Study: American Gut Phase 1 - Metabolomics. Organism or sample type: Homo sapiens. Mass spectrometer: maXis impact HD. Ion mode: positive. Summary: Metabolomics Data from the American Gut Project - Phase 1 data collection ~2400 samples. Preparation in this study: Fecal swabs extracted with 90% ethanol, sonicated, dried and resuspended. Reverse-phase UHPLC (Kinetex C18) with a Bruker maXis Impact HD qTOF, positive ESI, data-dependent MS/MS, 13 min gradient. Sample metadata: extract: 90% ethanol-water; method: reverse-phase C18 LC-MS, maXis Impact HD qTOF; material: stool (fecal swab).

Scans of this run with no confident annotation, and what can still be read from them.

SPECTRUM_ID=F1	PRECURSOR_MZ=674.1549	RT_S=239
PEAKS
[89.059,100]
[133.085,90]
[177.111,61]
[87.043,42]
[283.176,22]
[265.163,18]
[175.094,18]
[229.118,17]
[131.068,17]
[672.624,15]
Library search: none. No confident formula. Small ions: 89.059 C4H9O2+, 87.043 C4H7O2+. Commonly read as 89.059 (polyethylene glycol unit), though other structures fit.

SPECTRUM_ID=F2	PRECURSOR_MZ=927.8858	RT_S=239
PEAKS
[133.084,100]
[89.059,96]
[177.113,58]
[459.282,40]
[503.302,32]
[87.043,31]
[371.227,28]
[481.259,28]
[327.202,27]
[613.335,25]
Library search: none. No confident formula. Small ions: 89.059 C4H9O2+, 87.043 C4H7O2+. Commonly read as 89.059 (polyethylene glycol unit), though other structures fit.

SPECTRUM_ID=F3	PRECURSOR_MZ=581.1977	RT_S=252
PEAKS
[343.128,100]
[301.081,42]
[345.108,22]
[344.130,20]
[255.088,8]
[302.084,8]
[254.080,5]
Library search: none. Tentative formulas, best first: C26H33N2O13+, score 0.20.
